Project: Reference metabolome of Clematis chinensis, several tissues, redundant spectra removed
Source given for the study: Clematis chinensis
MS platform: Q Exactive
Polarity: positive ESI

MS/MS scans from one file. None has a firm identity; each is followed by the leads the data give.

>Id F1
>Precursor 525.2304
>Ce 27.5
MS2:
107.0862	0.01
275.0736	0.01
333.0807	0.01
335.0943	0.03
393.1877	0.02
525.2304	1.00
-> Ion C24H38NaO11+, likely [M+Na]+ of C24H38O11; structure open. Estimated probability 0.81.
Candidates for C24H38O11 [M+Na]+, with the chance of each: CC1=C(C=CC(C)OC2OC(COC3OCC(O)C(O)C3O)C(O)C(O)C2O)C(C)(C)CC(=O)C1 (0.15); CC1=CC(=O)CC(C)(C)C1C=CC(C)OC1OC(COC2OC(CO)C(O)C2O)C(O)C(O)C1O (0.04); CC(=O)C=CC1=C(C)CC(OC2OC(COC3OCC(O)(CO)C3O)C(O)C(O)C2O)CC1(C)C (0.03); none of these (0.78)
Fragment ions: 107.0862 = C8H11+; 275.0736 = C9H16NaO8+; 335.0943 = C11H20NaO10+; 393.1877 = C19H30NaO7+; 525.2304 = precursor

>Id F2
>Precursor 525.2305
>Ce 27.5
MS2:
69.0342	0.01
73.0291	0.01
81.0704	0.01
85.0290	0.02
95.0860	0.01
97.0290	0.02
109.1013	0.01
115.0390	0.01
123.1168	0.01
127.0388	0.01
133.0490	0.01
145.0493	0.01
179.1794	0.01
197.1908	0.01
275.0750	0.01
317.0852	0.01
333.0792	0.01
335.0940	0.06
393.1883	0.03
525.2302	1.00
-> Best ion formula, uncertain: C24H38NaO11+. Estimated probability 0.83.
Candidates for C24H38O11 [M+Na]+, with the chance of each: 3-Oxo-alpha-ionol 9-[apiosyl-(1->6)-glucoside], CC1=CC(=O)CC(C)(C)C1C=CC(C)OC1OC(COC2OCC(O)(CO)C2O)C(O)C(O)C1O (0.16); CC1=C(C=CC(C)OC2OC(CO)C(O)C(O)C2OC2OCC(O)(CO)C2O)C(C)(C)CC(=O)C1 (0.05); CC1=CC(=O)CC(C)(C)C1C=CC(C)OC1OC(COC2OC(CO)C(O)C2O)C(O)C(O)C1O (0.04); none of these (0.75)
Fragment ions: 69.0342 = C4H5O+; 73.0291 = C3H5O2+; 81.0704 = C6H9+; 85.0290 = C4H5O2+; 95.0860 = C7H11+; 97.0290 = C5H5O2+; 109.1013 = C8H13+; 115.0390 = C5H7O3+; 123.1168 = C9H15+; 127.0388 = C6H7O3+; 133.0490 = C5H9O4+; 145.0493 = C6H9O4+; 179.1794 = C13H23+; 197.1908 = C13H25O+; 275.0750 = C9H16NaO8+; 317.0852 = C11H18NaO9+; 333.0792 = C11H18NaO10+; 335.0940 = C11H20NaO10+; 393.1883 = C19H30NaO7+; 525.2302 = precursor

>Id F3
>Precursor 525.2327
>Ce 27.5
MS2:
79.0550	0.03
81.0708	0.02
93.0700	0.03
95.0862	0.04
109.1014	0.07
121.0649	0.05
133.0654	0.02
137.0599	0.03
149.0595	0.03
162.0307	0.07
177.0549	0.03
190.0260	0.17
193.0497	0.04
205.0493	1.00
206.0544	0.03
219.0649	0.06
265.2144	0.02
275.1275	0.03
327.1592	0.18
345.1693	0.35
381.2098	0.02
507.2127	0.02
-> Ion C26H37O11+, likely [M+H]+ of C26H36O11; structure open. Estimated probability 0.71.
Fragment ions: 95.0862 = C7H11+; 109.1014 = C8H13+; 121.0649 = C8H9O+; 190.0260 = C10H6O4+•; 205.0493 = C11H9O4+; 219.0649 = C12H11O4+; 327.1592 = C20H23O4+; 345.1693 = C20H25O5+

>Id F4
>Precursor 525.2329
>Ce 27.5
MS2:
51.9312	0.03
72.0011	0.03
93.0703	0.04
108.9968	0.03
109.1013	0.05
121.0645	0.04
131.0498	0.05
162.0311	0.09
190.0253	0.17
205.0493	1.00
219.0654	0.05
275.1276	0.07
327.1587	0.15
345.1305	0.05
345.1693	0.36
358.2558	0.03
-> Ion C26H37O11+, likely [M+H]+ of C26H36O11; structure open. Estimated probability 0.71.
Fragment ions: 93.0703 = C7H9+; 109.1013 = C8H13+; 131.0498 = C9H7O+; 205.0493 = C11H9O4+; 219.0654 = C12H11O4+; 275.1276 = C16H19O4+; 327.1587 = C20H23O4+; 345.1693 = C20H25O5+

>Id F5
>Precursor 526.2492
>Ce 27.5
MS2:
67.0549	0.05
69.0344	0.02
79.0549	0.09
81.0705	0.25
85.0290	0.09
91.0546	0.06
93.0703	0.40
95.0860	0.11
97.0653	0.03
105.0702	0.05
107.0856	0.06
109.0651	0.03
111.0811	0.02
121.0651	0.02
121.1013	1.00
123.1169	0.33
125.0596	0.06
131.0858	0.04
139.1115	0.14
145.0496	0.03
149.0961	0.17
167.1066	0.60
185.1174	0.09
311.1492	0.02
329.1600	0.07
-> [M+NH4]+ of C22H36O13; a weak lead is CC(=CCOC1OC(CO)C(O)C(O)C1O)CCC=C(C)C(=O)OC1OC(CO)C(O)C(O)C1O or something close to it. Estimated probability 0.51.
Candidates for C22H36O13 [M+NH4]+, with the chance of each: CC(=CCOC1OC(CO)C(O)C(O)C1O)CCC=C(C)C(=O)OC1OC(CO)C(O)C(O)C1O (0.20); 6-O-Oleuropeoylsucrose, CC(C)(O)C1CC=C(C(=O)OCC2OC(OC3(CO)OC(CO)C(O)C3O)C(O)C(O)C2O)CC1 (0.03); none of these (0.77)
Fragment ions: 67.0549 = C5H7+; 79.0549 = C6H7+; 81.0705 = C6H9+; 85.0290 = C4H5O2+; 91.0546 = C7H7+; 93.0703 = C7H9+; 95.0860 = C7H11+; 105.0702 = C8H9+; 107.0856 = C8H11+; 121.1013 = C9H13+; 123.1169 = C9H15+; 125.0596 = C7H9O2+; 139.1115 = C9H15O+; 149.0961 = C10H13O+; 167.1066 = C10H15O2+; 185.1174 = C10H17O3+; 329.1600 = C16H25O7+

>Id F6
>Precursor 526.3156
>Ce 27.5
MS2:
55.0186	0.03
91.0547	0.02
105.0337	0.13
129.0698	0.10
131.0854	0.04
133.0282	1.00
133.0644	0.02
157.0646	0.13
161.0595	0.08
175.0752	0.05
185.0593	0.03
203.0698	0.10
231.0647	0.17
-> Ion C31H44NO6+, likely [M+NH4]+ of C31H40O6; structure open. Estimated probability 0.81.
Fragment ions: 105.0337 = C7H5O+; 129.0698 = C10H9+; 131.0854 = C10H11+; 133.0282 = C8H5O2+; 157.0646 = C11H9O+; 161.0595 = C10H9O2+; 175.0752 = C11H11O2+; 203.0698 = C12H11O3+; 231.0647 = C13H11O4+

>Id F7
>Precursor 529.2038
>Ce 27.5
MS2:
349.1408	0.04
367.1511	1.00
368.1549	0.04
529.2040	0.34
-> Ion C26H34NaO10+, likely [M+Na]+ of C26H34O10; structure open. Estimated probability 0.73.
Fragment ions: 367.1511 = C20H24NaO5+; 529.2040 = precursor

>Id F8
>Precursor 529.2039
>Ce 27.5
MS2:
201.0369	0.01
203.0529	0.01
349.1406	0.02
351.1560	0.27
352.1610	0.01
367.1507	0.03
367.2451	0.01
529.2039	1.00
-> Best ion formula, uncertain: C26H34NaO10+. Estimated probability 0.84.
Fragment ions: 201.0369 = C6H10NaO6+; 349.1406 = C20H22NaO4+; 351.1560 = C20H24NaO4+; 367.1507 = C20H24NaO5+; 529.2039 = precursor

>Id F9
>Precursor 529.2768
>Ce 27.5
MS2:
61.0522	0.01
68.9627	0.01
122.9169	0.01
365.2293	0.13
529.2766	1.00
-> Best ion formula, uncertain: C28H42NaO8+. Estimated probability 0.77.
Candidates for C28H42O8 [M+Na]+, with the chance of each: C=CC(C)=CCC1(C)C(C)C(OC(=O)CCC)C(O)C23C(=CC(OC)CC12)C(OC)OC3OC(C)=O (0.08); C=CC(C)=CCC1(C)C(C)C(OC(=O)CCC)C(OCC)C23C(=CC(O)CC12)C(O)OC3OC(C)=O (0.04); none of these (0.88)
Fragment ions: 365.2293 = C19H34NaO5+; 529.2766 = precursor

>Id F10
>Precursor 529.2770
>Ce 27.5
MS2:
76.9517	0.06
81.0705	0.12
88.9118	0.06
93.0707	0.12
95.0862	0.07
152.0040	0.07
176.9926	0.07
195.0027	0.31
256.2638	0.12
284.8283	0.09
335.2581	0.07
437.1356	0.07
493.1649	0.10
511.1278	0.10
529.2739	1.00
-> Small ions: 95.0862 C7H11+, 93.0707 C7H9+, 81.0705 C6H9+. Formula: undetermined. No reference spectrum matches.

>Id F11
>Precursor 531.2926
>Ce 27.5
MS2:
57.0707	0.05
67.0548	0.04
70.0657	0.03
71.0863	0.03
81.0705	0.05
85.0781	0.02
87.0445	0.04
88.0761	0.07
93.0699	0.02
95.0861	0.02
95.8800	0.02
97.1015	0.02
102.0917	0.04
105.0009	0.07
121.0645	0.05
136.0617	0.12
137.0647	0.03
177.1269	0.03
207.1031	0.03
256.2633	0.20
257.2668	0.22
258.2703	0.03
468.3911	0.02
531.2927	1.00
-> Small ions: 102.0917 C5H12NO+, 97.1015 C7H13+, 95.0861 C7H11+, 93.0699 C7H9+, 88.0761 C4H10NO+, 87.0445 C4H7O2+, 81.0705 C6H9+, 71.0863 C5H11+, 70.0657 C4H8N+, 67.0548 C5H7+, 57.0707 C4H9+. Formula: undetermined. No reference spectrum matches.

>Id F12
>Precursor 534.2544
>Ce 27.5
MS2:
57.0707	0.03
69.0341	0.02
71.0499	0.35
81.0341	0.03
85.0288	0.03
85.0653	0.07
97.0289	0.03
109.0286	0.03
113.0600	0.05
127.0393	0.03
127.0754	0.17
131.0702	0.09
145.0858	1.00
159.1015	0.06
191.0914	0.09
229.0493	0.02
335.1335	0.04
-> Best ion formula, uncertain: C24H40NO12+. Estimated probability 0.83.
Fragment ions: 71.0499 = C4H7O+; 85.0653 = C5H9O+; 113.0600 = C6H9O2+; 127.0754 = C7H11O2+; 131.0702 = C6H11O3+; 145.0858 = C7H13O3+; 159.1015 = C8H15O3+; 191.0914 = C8H15O5+

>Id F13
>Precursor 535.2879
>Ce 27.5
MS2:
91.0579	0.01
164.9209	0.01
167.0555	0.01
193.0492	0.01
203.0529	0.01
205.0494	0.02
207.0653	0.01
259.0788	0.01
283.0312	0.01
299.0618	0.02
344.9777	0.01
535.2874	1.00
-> Best ion formula, uncertain: C27H44NaO9+. Estimated probability 0.74.
Fragment ions: 167.0555 = C5H11O6+; 193.0492 = C10H9O4+; 203.0529 = C6H12NaO6+; 205.0494 = C11H9O4+; 207.0653 = C11H11O4+; 259.0788 = C9H16NaO7+; 535.2874 = precursor

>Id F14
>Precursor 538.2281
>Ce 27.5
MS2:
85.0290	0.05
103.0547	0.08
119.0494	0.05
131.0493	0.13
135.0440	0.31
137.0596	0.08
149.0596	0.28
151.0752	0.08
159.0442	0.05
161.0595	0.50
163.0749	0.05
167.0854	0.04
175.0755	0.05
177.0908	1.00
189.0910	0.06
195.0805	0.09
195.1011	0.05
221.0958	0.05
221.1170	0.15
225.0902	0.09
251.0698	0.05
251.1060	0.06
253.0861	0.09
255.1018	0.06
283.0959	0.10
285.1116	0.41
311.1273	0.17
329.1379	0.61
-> [M+NH4]+ of C26H32O11; a weak lead is COc1cc(CCCO)cc2c1OC(c1ccc3c(c1)OCO3)C2COC1OC(CO)C(O)C(O)C1O or something close to it. Estimated probability 0.52.
Candidates for C26H32O11 [M+NH4]+, with the chance of each: COc1cc(CCCO)cc2c1OC(c1ccc3c(c1)OCO3)C2COC1OC(CO)C(O)C(O)C1O (0.32); none of these (0.68)
Fragment ions: 85.0290 = C4H5O2+; 103.0547 = C8H7+; 119.0494 = C8H7O+; 131.0493 = C9H7O+; 135.0440 = C8H7O2+; 137.0596 = C8H9O2+; 149.0596 = C9H9O2+; 151.0752 = C9H11O2+; 159.0442 = C10H7O2+; 161.0595 = C10H9O2+; 163.0749 = C10H11O2+; 167.0854 = C13H11+; 175.0755 = C11H11O2+; 177.0908 = C11H13O2+; 189.0910 = C12H13O2+; 195.0805 = C14H11O+; 195.1011 = C11H15O3+; 221.0958 = C16H13O+; 221.1170 = C13H17O3+; 225.0902 = C15H13O2+; 251.0698 = C16H11O3+; 251.1060 = C17H15O2+; 253.0861 = C16H13O3+; 255.1018 = C16H15O3+; 283.0959 = C17H15O4+; 285.1116 = C17H17O4+; 311.1273 = C19H19O4+; 329.1379 = C19H21O5+

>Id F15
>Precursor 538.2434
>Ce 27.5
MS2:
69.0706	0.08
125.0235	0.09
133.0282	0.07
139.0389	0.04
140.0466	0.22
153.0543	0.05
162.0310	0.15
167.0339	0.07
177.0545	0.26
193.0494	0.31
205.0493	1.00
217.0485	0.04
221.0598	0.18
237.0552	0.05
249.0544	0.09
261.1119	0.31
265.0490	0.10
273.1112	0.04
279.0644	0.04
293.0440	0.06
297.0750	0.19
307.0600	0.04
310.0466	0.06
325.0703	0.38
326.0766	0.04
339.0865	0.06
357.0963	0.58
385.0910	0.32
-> Formula candidates: C30H36NO8+, score 0.76. Assuming C30H36NO8+: peaks explained: 385.0910 C20H17O8+, 357.0963 C19H17O7+, 339.0865 C19H15O6+, 325.0703 C18H13O6+, 297.0750 C17H13O5+, 293.0440 C17H9O5+, 265.0490 C16H9O4+, 261.1119 C15H17O4+, 249.0544 C16H9O3+, 237.0552 C15H9O3+, 221.0598 C15H9O2+, 205.0493 C11H9O4+, 193.0494 C10H9O4+, 177.0545 C10H9O3+, 167.0339 C8H7O4+, 153.0543 C8H9O3+, 139.0389 C7H7O3+, 133.0282 C8H5O2+, 125.0235 C6H5O3+, 69.0706 C5H9+. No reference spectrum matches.
